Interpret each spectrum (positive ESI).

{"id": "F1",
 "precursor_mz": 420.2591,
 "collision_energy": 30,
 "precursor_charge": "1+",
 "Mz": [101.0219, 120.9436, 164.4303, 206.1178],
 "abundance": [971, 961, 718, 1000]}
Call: Best ion formula, uncertain: C20H38NO8+. A better scan would help confirm this. Eluted at 128 s.

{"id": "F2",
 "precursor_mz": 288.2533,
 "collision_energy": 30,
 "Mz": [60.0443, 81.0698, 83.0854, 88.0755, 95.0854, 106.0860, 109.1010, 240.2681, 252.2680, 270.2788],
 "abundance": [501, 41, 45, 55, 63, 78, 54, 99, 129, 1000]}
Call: Ion formula C16H34NO3+; adduct and structure open. Much of the strong signal is not assigned to this ion. The spectrum may be mixed. Eluted at 129 s.

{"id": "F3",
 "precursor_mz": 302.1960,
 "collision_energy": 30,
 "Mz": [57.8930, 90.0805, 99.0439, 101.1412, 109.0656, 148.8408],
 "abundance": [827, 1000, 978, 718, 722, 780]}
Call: Best ion formula, uncertain: C15H28NO5+. A better scan would help confirm this. The spectrum may be mixed. Eluted at 126 s.

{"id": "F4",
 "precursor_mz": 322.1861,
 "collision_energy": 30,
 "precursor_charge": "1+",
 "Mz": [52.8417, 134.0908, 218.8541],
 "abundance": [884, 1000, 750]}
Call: Best ion formula, uncertain: C14H28NO7+. A better scan would help confirm this. Much of the strong signal is not assigned to this ion. Eluted at 129 s.

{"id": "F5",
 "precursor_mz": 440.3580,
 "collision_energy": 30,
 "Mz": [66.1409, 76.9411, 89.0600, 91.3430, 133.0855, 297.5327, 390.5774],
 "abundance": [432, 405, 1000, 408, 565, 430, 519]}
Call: Best ion formula, uncertain: C22H50NO7+. Much of the strong signal is not assigned to this ion. Eluted at 127 s.

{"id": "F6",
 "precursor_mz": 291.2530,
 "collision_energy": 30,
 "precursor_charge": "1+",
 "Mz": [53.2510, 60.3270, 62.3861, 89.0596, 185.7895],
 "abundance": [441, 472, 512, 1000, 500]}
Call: Ion formula C16H35O4+; adduct and structure open. A better scan would help confirm this. Much of the strong signal is not assigned to this ion. Eluted at 129 s.

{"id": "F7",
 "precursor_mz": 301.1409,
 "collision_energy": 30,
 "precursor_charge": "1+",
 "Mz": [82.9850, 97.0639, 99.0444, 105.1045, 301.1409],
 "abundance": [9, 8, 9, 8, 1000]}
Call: Best ion formula, uncertain: C16H22NaO4+. A better scan would help confirm this. Eluted at 124 s.

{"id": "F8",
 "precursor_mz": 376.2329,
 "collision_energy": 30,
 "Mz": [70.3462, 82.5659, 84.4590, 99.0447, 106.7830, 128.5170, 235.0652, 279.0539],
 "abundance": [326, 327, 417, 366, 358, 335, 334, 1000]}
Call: Best ion formula, uncertain: C18H34NO7+. A better scan would help confirm this. Much of the strong signal is not assigned to this ion. Eluted at 127 s.

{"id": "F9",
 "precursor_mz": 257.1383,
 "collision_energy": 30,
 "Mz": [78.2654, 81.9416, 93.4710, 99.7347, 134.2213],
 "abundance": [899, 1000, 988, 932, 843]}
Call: Ion formula C13H21O5+; adduct and structure open. Another ion of the same compound would help confirm this. Much of the strong signal is not assigned to this ion. Eluted at 130 s.

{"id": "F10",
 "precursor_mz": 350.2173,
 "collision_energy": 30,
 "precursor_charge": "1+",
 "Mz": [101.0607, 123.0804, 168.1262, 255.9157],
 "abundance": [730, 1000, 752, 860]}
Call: Best ion formula, uncertain: C16H32NO7+. Another ion of the same compound would help confirm this. Eluted at 129 s.

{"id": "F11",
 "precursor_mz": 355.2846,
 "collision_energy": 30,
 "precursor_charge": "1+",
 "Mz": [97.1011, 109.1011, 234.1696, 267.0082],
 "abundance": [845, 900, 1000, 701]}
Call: Ion formula C21H39O4+; adduct and structure open. A better scan would help confirm this. Confidence 0.97. The spectrum may be mixed. Eluted at 125 s.

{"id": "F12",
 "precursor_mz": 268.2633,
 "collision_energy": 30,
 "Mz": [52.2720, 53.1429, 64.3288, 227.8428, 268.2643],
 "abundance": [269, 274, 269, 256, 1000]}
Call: Ion formula C17H34NO+; adduct and structure open. A better scan would help confirm this. Much of the strong signal is not assigned to this ion. Eluted at 128 s.

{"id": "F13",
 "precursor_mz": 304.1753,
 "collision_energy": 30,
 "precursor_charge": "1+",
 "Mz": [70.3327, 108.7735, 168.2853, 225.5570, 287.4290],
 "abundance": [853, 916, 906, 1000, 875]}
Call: Best ion formula, uncertain: C14H26NO6+. A better scan would help confirm this. Much of the strong signal is not assigned to this ion. Eluted at 125 s.

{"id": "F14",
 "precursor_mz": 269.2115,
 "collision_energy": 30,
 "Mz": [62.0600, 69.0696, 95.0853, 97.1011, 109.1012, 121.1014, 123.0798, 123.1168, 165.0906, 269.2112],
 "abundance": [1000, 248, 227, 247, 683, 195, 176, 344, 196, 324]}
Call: Best ion formula, uncertain: C16H29O3+. Confidence 0.55. The spectrum may be mixed. Eluted at 125 s.

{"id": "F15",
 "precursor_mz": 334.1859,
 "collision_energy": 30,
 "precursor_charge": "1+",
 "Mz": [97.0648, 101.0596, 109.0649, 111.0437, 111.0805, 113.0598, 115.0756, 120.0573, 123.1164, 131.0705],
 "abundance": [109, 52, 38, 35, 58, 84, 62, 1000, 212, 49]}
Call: Best ion formula, uncertain: C15H28NO7+. A better scan would help confirm this. Confidence 0.88. The spectrum may be mixed. Eluted at 124 s.

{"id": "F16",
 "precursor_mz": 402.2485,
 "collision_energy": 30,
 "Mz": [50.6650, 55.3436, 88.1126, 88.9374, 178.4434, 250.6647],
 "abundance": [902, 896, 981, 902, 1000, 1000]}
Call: Best ion formula, uncertain: C20H36NO7+. Another ion of the same compound would help confirm this. Much of the strong signal is not assigned to this ion. The spectrum may be mixed. Eluted at 123 s.

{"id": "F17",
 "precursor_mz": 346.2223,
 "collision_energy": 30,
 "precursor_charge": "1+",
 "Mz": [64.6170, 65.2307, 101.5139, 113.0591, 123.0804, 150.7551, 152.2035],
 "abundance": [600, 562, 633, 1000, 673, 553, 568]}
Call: Ion formula C17H32NO6+; adduct and structure open. A better scan would help confirm this. Much of the strong signal is not assigned to this ion. Eluted at 125 s.

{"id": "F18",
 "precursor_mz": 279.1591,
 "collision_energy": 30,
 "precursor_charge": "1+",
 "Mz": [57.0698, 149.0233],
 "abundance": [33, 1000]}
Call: Ion C16H23O4+, likely [M+H]+ of C16H22O4; structure open. Likely class: Benzene and substituted derivatives. Confidence 0.81. Eluted at 129 s.
Possible structures for C16H22O4 [M+H]+ (probability): Dibutyl phthalate, CCCCOC(=O)c1ccccc1C(=O)OCCCC 0.32; Butyl isobutyl phthalate, CCCCOC(=O)c1ccccc1C(=O)OCC(C)C 0.06; Octyl hydrogen phthalate, CCCCCCCCOC(=O)c1ccccc1C(=O)O 0.05; Diisobutyl phthalate, CC(C)COC(=O)c1ccccc1C(=O)OCC(C)C 0.03; other 0.54

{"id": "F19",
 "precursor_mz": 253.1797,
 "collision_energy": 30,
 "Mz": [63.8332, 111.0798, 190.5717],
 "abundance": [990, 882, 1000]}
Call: Ion formula C15H25O3+; adduct and structure open. A better scan would help confirm this. Much of the strong signal is not assigned to this ion. The spectrum may be mixed. Eluted at 124 s.

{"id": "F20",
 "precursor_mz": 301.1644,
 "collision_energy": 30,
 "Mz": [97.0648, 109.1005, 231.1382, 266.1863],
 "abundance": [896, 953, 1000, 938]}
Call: Ion formula C15H25O6+; adduct and structure open. Another ion of the same compound would help confirm this. The spectrum may be mixed. Eluted at 127 s.

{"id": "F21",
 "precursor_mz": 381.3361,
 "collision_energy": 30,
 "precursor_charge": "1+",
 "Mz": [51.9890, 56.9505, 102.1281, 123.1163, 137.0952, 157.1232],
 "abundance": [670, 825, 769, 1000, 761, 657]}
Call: Ion formula C24H45O3+; adduct and structure open. A better scan would help confirm this. The spectrum may be mixed. Eluted at 129 s.

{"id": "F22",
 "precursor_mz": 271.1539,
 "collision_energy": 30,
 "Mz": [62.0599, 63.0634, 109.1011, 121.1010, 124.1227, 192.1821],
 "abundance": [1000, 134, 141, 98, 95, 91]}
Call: Best ion formula, uncertain: C14H23O5+. Another ion of the same compound would help confirm this. Much of the strong signal is not assigned to this ion. The spectrum may be mixed. Eluted at 128 s.

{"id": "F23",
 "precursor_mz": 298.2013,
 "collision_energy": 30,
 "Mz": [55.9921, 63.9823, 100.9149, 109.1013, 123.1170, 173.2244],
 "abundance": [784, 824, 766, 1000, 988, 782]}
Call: Best ion formula, uncertain: C16H28NO4+. Much of the strong signal is not assigned to this ion. The spectrum may be mixed. Eluted at 127 s.

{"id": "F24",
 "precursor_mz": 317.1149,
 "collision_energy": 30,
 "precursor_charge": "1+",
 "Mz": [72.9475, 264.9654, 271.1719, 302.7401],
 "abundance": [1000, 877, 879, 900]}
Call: Ion formula C16H22KO4+; adduct and structure open. Another ion of the same compound would help confirm this. Much of the strong signal is not assigned to this ion. Eluted at 126 s.

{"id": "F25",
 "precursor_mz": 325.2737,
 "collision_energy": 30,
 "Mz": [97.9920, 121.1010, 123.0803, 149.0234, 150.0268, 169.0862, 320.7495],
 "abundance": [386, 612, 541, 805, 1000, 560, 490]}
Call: Best ion formula, uncertain: C20H37O3+. A better scan would help confirm this. The spectrum may be mixed. Eluted at 124 s.

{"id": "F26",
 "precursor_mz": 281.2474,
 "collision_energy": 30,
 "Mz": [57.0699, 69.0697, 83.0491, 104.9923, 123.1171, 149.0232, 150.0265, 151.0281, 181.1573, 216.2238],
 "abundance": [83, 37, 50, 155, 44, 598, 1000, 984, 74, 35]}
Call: Best ion formula, uncertain: C18H33O2+. A better scan would help confirm this. Much of the strong signal is not assigned to this ion. The spectrum may be mixed. Eluted at 128 s.

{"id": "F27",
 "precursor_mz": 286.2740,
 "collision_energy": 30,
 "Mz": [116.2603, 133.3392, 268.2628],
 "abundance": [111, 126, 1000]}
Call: Mass differences fit H2O to 268.2628. Ion formula C17H36NO2+; adduct and structure open. A better scan would help confirm this. Confidence 0.97. Eluted at 126 s.

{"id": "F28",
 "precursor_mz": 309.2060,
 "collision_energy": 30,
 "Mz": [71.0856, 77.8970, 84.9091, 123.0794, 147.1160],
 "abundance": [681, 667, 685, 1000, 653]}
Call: Best ion formula, uncertain: C18H29O4+. Confidence 0.72. The spectrum may be mixed. Eluted at 124 s.
Possible structures for C18H28O4 [M+H]+ (probability): CCC(C)(C)C(=O)OC1(C(C)C)C2CCC3C(C2)C(=O)OC31 0.18; 5-O-Methylembelin, CCCCCCCCCCCC1=C(O)C(=O)C=C(OC)C1=O 0.08; CCC(C)(C)C(=O)OC12CC3(C)CC(CC(C)(C3)C1)OC2=O 0.03; other 0.71

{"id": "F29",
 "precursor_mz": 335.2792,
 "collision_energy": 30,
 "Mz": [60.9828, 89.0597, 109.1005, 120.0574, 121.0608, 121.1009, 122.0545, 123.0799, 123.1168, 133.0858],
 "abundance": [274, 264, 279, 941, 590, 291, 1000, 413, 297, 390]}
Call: Ion C18H39O5+, likely [M+H]+ of C18H38O5; structure open. The spectrum may be mixed. Eluted at 125 s.

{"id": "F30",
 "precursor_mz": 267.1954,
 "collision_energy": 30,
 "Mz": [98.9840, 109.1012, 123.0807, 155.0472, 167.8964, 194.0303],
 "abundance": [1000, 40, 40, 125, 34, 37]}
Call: Best ion formula, uncertain: C16H27O3+. A better scan would help confirm this. Much of the strong signal is not assigned to this ion. The spectrum may be mixed. Eluted at 125 s.

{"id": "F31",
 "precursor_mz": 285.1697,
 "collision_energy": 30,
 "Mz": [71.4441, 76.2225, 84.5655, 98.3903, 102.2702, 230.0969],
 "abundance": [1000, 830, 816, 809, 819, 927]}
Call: Best ion formula, uncertain: C15H25O5+. A better scan would help confirm this. Much of the strong signal is not assigned to this ion. Eluted at 124 s.

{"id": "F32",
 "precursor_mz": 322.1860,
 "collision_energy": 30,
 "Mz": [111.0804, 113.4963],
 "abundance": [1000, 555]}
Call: Best ion formula, uncertain: C14H28NO7+. Another ion of the same compound would help confirm this. Confidence 0.83. Eluted at 123 s.

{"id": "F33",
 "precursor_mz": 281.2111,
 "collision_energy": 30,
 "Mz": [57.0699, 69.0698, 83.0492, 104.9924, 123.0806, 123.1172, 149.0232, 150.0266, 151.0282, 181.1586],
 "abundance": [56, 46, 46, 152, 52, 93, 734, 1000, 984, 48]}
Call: Low-mass fragments fit 123.0806 C8H11O+, 57.0699 C4H9+. The spectrum may be mixed. Eluted at 129 s.

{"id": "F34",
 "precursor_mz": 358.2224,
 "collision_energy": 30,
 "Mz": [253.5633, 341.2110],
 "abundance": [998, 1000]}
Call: Best ion formula, uncertain: C18H32NO6+. Another ion of the same compound would help confirm this. Much of the strong signal is not assigned to this ion. The spectrum may be mixed. Eluted at 124 s.

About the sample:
MS platform: Thermo Orbitrap ID-X Tribrid
Study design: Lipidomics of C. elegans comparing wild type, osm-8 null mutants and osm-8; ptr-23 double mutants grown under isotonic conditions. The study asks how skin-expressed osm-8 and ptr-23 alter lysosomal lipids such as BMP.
Method: positive mode lipidomics, C18
Run type: pooled QC
This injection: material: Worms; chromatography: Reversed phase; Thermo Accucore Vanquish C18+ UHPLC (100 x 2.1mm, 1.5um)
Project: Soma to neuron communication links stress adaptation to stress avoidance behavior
